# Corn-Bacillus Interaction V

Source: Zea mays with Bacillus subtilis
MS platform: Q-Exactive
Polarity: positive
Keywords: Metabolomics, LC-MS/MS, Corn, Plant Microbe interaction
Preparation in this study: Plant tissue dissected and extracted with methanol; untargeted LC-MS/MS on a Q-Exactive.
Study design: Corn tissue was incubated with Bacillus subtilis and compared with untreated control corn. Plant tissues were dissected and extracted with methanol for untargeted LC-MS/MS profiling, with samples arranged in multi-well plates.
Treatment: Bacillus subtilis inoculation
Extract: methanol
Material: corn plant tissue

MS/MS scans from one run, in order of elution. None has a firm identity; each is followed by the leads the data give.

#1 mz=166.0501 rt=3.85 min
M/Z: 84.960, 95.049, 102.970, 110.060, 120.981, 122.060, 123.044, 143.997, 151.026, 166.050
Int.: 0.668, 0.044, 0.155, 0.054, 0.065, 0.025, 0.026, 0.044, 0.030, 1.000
Probably not a sample metabolite as such: calcium adduct ion, CaC2H12N3O3+.

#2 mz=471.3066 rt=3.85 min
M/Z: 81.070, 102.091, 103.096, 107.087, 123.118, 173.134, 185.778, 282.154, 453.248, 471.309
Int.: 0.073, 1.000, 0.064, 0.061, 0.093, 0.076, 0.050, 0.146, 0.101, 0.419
ion: C6H9+, C5H12NO+, -, -, -, -, -, C11H24NO7+ (loss of C13H19N), -, C24H43N2O7+ (precursor)
Ion C24H43N2O7+, likely [M+H]+ of C24H42N2O7; structure open. This scan alone may not settle the call.

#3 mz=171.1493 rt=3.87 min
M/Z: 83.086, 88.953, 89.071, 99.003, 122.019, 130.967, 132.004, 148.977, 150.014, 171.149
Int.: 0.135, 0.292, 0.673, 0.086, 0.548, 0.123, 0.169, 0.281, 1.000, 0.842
Ion formula probably C9H19N2O+. The call may need more than this one scan. Much of the strong signal is not assigned to this ion.

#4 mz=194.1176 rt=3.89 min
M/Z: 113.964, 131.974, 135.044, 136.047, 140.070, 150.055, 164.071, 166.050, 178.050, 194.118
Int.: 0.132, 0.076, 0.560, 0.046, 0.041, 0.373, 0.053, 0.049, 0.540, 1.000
ion: -, -, C8H7O2+ (loss of C3H9N), -, C7H10NO2+ (loss of C4H6), C8H8NO2+ (loss of C3H8), C9H10NO2+ (loss of C2H6), -, -, C11H16NO2+ (precursor)
Ion C11H16NO2+, likely [M+H]+ of C11H15NO2; structure open.

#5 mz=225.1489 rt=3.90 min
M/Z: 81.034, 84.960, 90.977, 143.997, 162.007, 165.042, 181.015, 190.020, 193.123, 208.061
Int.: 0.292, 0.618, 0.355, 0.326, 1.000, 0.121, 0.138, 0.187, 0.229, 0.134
Ion C13H21O3+, likely [M+H]+ of C13H20O3; structure open. Much of the strong signal is not assigned to this ion.

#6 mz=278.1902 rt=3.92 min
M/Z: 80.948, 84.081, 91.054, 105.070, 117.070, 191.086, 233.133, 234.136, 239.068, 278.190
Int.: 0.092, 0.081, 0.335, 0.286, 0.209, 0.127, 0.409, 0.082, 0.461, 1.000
ion: -, C5H10N+ (loss of C15H14), C7H7+ (loss of C13H17N), C8H9+ (loss of C12H15N), C9H9+ (loss of C11H15N), C15H11+ (loss of C5H13N), C18H17+ (loss of C2H7N), -, -, C20H24N+ (precursor)
Ion formula C20H24N+; adduct and structure open. Class: Dibenzocycloheptenes.

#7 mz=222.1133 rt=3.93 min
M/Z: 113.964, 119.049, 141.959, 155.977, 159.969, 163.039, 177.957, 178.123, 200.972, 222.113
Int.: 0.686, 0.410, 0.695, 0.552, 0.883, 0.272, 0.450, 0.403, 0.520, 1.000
Ion formula probably C12H16NO3+. This scan alone may not settle the call. Much of the strong signal is not assigned to this ion.

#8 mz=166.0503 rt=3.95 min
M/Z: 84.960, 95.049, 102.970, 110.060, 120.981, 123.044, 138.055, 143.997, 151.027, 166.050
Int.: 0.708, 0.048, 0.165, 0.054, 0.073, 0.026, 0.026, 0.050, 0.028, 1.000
Probably not a sample metabolite as such: calcium adduct ion, CaC2H12N3O3+.

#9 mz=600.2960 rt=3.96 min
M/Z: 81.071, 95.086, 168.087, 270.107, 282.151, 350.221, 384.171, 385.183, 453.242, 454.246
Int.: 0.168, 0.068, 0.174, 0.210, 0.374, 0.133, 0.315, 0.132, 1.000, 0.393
Fragments with one fitting formula: 95.086 C7H11+, 81.071 C6H9+. No confident formula. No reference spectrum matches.

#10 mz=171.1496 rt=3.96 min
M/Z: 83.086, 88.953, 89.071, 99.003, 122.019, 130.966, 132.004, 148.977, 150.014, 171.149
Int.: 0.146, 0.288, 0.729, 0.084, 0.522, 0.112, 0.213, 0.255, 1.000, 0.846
Ion formula probably C9H19N2O+. The call may need more than this one scan. Much of the strong signal is not assigned to this ion.

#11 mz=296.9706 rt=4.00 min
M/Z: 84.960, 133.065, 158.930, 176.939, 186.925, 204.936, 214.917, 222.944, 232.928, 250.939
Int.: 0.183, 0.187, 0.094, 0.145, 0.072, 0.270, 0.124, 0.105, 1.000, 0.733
Likely inorganic or metal-containing ion.

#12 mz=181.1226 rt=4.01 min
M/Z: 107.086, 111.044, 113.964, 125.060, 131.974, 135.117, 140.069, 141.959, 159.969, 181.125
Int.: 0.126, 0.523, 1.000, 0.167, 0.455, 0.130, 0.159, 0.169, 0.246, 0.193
Ion C11H17O2+, likely [M+H]+ of C11H16O2; structure open. Much of the strong signal is not assigned to this ion.

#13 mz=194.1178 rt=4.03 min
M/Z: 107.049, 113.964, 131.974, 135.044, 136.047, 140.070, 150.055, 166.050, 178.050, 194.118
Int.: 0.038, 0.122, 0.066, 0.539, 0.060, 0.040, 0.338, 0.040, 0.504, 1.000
ion: C7H7O+ (loss of C4H9NO), -, -, C8H7O2+ (loss of C3H9N), -, C7H10NO2+ (loss of C4H6), C8H8NO2+ (loss of C3H8), -, -, C11H16NO2+ (precursor)
Ion C11H16NO2+, likely [M+H]+ of C11H15NO2; structure open.

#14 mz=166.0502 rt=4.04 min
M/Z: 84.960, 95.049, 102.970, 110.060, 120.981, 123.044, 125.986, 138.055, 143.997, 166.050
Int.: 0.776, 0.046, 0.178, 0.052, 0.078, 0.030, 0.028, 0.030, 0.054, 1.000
Probably not a sample metabolite as such: calcium adduct ion, CaC2H12N3O3+.

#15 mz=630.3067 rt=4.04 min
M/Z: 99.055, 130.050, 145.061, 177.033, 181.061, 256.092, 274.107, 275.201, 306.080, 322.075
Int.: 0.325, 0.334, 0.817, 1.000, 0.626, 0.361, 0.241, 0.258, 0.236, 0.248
ion: C4H7N2O+, C5H8NO3+, C5H9N2O3+, -, C8H9N2O3+, C10H14N3O5+, -, C18H27O2+, -, -
Ion formula probably C29H48N3O10S+.

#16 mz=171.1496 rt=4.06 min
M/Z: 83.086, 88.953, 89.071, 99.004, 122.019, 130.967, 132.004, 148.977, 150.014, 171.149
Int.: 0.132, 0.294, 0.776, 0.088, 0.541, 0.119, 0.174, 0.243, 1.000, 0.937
Ion formula probably C9H19N2O+. Possibly formed in the source. Much of the strong signal is not assigned to this ion.

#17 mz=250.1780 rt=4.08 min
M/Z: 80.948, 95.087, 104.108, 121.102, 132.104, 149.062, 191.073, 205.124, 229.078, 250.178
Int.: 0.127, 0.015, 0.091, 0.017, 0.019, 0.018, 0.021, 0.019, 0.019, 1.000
Ion formula C13H25NNaO2+; adduct and structure open. Another ion of the same compound would help confirm this.

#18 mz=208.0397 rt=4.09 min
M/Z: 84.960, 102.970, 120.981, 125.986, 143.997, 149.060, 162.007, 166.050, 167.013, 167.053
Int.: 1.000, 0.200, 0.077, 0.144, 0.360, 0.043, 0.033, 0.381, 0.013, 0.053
Probably not a sample metabolite as such: calcium adduct ion, CaC7H10N3O2+. This scan alone may not settle the call.

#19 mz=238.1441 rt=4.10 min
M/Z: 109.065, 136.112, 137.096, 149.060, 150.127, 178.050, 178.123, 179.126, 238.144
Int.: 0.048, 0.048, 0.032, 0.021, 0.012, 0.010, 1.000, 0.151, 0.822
ion: C7H9O+ (loss of C6H11NO2), C9H14N+ (loss of C4H6O3), -, -, -, -, C11H16NO+ (loss of C2H4O2), -, C13H20NO3+ (precursor)
Ion C13H20NO3+, likely [M+H]+ of C13H19NO3; structure open.

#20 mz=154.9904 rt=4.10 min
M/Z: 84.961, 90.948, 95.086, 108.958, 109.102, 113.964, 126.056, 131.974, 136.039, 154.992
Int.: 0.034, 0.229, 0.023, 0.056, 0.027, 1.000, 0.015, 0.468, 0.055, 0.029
Likely inorganic or metal-containing ion.

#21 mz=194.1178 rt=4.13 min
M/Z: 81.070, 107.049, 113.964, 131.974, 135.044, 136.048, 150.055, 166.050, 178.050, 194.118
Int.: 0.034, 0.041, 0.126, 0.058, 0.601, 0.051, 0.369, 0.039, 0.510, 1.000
ion: C6H9+ (loss of C5H7NO2), C7H7O+ (loss of C4H9NO), -, -, C8H7O2+ (loss of C3H9N), -, C8H8NO2+ (loss of C3H8), -, -, C11H16NO2+ (precursor)
Ion C11H16NO2+, likely [M+H]+ of C11H15NO2; structure open.

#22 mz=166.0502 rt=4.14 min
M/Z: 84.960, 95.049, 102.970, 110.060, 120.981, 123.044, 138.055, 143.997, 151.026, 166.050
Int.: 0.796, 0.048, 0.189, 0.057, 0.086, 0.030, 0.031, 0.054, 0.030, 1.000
Probably not a sample metabolite as such: calcium adduct ion, CaC2H12N3O3+.

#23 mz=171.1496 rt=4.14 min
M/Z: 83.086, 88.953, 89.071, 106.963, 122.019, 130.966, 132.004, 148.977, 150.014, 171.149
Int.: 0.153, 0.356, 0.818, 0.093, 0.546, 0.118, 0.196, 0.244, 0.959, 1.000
Ion formula probably C9H19N2O+. Possibly formed in the source. Much of the strong signal is not assigned to this ion.

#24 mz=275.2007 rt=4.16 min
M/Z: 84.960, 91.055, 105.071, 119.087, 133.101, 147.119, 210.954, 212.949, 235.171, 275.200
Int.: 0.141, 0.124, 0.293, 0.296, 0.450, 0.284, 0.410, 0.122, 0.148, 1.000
Ion formula C18H27O2+; adduct and structure open.

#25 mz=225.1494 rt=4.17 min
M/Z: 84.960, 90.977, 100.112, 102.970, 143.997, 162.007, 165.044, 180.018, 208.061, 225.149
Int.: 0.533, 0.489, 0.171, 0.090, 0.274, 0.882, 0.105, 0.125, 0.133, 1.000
Ion formula probably C13H21O3+. This scan alone may not settle the call. Much of the strong signal is not assigned to this ion.

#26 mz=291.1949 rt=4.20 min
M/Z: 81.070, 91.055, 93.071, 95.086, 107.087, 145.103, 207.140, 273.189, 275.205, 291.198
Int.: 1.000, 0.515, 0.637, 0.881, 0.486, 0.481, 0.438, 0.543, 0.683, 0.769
Fragments with one fitting formula: 95.086 C7H11+, 81.070 C6H9+. No confident formula. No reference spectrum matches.

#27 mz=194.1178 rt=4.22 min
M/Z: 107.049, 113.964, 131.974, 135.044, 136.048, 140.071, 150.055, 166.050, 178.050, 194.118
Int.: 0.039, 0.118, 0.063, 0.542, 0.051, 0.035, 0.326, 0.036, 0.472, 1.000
ion: C7H7O+ (loss of C4H9NO), -, -, C8H7O2+ (loss of C3H9N), -, C7H10NO2+ (loss of C4H6), C8H8NO2+ (loss of C3H8), -, -, C11H16NO2+ (precursor)
Ion C11H16NO2+, likely [M+H]+ of C11H15NO2; structure open.

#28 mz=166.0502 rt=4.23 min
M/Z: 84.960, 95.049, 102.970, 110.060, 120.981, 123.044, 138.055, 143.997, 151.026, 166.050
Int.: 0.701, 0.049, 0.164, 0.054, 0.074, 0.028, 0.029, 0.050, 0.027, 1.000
Probably not a sample metabolite as such: calcium adduct ion, CaC2H12N3O3+.

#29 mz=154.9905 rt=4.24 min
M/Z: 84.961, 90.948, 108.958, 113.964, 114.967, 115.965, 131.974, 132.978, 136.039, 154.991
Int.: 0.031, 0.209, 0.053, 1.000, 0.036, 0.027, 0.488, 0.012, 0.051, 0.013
Likely inorganic or metal-containing ion.

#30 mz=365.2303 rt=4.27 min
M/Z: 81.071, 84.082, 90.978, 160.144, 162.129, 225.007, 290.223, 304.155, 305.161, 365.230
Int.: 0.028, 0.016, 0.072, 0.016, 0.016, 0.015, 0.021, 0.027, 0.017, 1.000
Fragments with one fitting formula: 160.144 C7H18N3O+, 84.082 C5H10N+, 81.071 C6H9+. Often a marker: 84.082 (lysine or pipecolate immonium); isomers are possible. No confident formula. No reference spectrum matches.

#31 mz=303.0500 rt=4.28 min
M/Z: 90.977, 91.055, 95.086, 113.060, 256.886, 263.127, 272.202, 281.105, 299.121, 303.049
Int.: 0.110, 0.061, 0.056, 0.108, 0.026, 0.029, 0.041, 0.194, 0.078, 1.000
Fragments with one fitting formula: 95.086 C7H11+. No confident formula. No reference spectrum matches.

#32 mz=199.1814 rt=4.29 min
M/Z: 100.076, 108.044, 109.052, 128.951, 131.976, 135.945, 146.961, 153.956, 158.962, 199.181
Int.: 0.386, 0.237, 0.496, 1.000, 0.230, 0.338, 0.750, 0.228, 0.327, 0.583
No confident formula. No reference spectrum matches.

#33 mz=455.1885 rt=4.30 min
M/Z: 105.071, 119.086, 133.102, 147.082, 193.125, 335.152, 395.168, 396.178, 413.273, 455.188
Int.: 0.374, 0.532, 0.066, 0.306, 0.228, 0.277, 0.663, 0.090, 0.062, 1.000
ion: -, C9H11+, C10H13+, -, -, -, C18H28NaO8+ (loss of C2H4O2), -, -, C20H32NaO10+ (precursor)
Ion formula probably C20H32NaO10+. This scan alone may not settle the call.

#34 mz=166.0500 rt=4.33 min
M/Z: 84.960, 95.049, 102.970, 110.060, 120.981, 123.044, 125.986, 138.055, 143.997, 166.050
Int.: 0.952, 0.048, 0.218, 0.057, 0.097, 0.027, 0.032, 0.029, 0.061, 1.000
Probably not a sample metabolite as such: calcium adduct ion, CaC2H12N3O3+.
